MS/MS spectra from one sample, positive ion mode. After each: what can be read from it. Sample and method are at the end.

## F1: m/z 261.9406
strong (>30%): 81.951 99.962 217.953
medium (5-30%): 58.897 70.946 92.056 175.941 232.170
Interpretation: Reads as inorganic or metal-containing ion. Estimated probability 0.80. Retention 63 s.

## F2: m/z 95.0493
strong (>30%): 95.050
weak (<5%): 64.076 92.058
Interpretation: Ion formula probably C6H7O+. Possibly formed in the source. Retention 151 s.

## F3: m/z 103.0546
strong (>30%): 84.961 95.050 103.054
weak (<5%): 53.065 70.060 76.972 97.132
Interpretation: Ion formula probably C8H7+. Another ion of the same compound would help confirm this. Much of the strong signal is not assigned to this ion. Retention 157 s.

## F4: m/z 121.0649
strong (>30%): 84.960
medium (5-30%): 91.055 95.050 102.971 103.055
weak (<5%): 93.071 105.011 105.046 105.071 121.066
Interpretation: Composition C8H9O+; not identified further. Much of the strong signal is not assigned to this ion. Retention 200 s.

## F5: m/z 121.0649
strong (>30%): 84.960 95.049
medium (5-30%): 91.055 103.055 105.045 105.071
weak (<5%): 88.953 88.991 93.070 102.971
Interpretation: Composition C8H9O+; not identified further. Much of the strong signal is not assigned to this ion. Retention 266 s.

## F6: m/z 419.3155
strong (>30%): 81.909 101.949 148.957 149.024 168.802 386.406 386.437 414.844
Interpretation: Ion formula probably C26H43O4+. Much of the strong signal is not assigned to this ion. Retention 272 s.

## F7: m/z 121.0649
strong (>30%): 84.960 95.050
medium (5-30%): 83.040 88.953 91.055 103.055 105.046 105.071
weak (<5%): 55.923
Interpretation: Composition C8H9O+; not identified further. Much of the strong signal is not assigned to this ion. Retention 300 s.

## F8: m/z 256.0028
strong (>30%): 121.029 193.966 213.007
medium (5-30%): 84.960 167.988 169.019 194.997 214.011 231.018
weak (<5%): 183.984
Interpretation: Reads as calcium adduct ion (CaC6H13O6Cl+). Estimated probability 0.61. Retention 360 s.

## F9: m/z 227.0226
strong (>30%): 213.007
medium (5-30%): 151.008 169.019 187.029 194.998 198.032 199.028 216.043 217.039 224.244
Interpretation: Tentative formulas, best first: C7H7N4O3S+ 0.19. Retention 360 s.

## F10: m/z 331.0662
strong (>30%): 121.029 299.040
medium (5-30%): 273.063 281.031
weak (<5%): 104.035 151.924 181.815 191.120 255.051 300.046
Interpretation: Precursor loses CH4O to 299.040. Tentative formulas, best first: C13H15O10+ 0.89. If C13H15O10+: peaks explained: 299.040 C12H11O9+, 255.051 C11H11O7+, 121.029 C7H5O2+. Retention 361 s.

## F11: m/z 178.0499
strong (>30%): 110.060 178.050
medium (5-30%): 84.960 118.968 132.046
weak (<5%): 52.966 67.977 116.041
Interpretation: Ion C9H8NO3+, likely [M+H]+ of C9H7NO3; structure open. Retention 364 s.

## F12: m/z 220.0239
strong (>30%): 192.029 [C9H6NO4+ (CO lost)]
medium (5-30%): 146.024 178.050
weak (<5%): 103.069 162.084 202.965 203.145 210.083
Interpretation: Ion formula probably C10H6NO5+. Estimated probability 0.71. Retention 366 s.
Structure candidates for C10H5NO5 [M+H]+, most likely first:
- 6-nitro-4-oxochromene-3-carbaldehyde, O=Cc1coc2ccc([N+](=O)[O-])cc2c1=O, p=23%
- something else, p=77%

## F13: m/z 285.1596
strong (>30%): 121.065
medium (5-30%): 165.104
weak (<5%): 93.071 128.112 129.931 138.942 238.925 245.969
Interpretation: Small ions: 121.065 C8H9O+. Tentative formulas, best first: C17H21N2O2+ 0.39. Retention 367 s.

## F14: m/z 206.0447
strong (>30%): 178.050 [C9H8NO3+ (CO lost)]
medium (5-30%): 132.045 [C8H6NO+ (C2H2O3 lost)]
weak (<5%): 50.958 67.098 84.960 127.113 178.919 190.994
Interpretation: Likely xanthurenic acid, O=C(O)c1cc(O)c2cccc(O)c2n1 (C10H7NO4, [M+H]+). Estimated probability 0.71. Retention 378 s.
Structure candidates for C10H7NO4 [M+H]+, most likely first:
- xanthurenic acid, O=C(O)c1cc(O)c2cccc(O)c2n1, p=71%
- 6-hydroxykynurenic acid, O=C(O)c1cc(=O)c2cc(O)ccc2[nH]1, p=4%
- something else, p=25%

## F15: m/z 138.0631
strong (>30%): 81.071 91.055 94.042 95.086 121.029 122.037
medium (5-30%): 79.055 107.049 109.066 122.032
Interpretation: No annotation. Retention 413 s.

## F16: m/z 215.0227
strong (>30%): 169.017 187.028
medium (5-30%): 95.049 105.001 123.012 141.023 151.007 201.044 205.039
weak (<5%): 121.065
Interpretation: Precursor loses CO to 187.028, CH2O2 to 169.017. Small ions: 95.049 C6H7O+. Tentative formulas, best first: C5H13O5P2+ 0.11. Retention 485 s.

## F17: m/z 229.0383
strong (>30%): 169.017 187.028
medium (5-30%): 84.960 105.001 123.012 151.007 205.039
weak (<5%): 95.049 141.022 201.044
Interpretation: Precursor loses C2H2O to 187.028, C2H4O2 to 169.017. Tentative formulas, best first: C6H15O5P2+ 0.10. Retention 486 s.

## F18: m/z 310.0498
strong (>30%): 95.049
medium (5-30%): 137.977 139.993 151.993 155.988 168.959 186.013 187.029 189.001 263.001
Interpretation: Small ions: 95.049 C6H7O+. Tentative formulas, best first: C12H12N3O5S+ 0.23. Retention 487 s.

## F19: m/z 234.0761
strong (>30%): 178.050 [C9H8NO3+ (C3H4O lost)]
medium (5-30%): 84.960 206.046
weak (<5%): 55.001 72.048 85.997 93.026 132.045 [C8H6NO+] 192.031
Interpretation: Ion formula probably C12H12NO4+. Estimated probability 0.84. Retention 506 s.
Structure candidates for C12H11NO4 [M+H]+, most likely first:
- ethyl 2-(2,3-dioxoindol-1-yl)acetate, CCOC(=O)CN1C(=O)C(=O)c2ccccc21, p=22%
- something else, p=78%

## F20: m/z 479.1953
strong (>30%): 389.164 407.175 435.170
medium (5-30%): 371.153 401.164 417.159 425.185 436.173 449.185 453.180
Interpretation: Tentative formulas, best first: C21H35O10S+ 0.19. Retention 537 s.

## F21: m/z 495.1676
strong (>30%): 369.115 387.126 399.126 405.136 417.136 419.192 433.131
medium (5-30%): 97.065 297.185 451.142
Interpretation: Small ions: 97.065 C6H9O+. Tentative formulas, best first: C24H31O9S+ 0.23. Retention 537 s.

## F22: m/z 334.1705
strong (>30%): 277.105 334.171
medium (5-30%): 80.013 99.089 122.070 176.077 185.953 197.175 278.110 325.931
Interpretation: Composition C17H26NaO5+; not identified further. What was isolated is the M+1 isotope of that ion. Estimated probability 0.91. Retention 574 s.

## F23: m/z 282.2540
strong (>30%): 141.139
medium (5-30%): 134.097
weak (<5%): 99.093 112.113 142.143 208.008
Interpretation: Tentative formulas, best first: C16H32N3O+ 0.81. If right, neutral C16H31N3O, [M+H]+. If C16H32N3O+: fragments: 141.139 C8H17N2+, 134.097 C9H12N+. Retention 577 s.

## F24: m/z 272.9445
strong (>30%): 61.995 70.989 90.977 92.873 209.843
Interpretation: Reads as inorganic or metal-containing ion. Estimated probability 0.65. Retention 618 s.

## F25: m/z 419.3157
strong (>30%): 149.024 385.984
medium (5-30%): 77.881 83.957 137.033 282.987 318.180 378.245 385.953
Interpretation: Ion formula probably C26H43O4+. Much of the strong signal is not assigned to this ion. Retention 830 s.

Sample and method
Instrument: Thermo Fusion
Run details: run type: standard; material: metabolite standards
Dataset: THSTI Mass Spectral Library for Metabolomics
Keywords: metabolomics, standards
Repository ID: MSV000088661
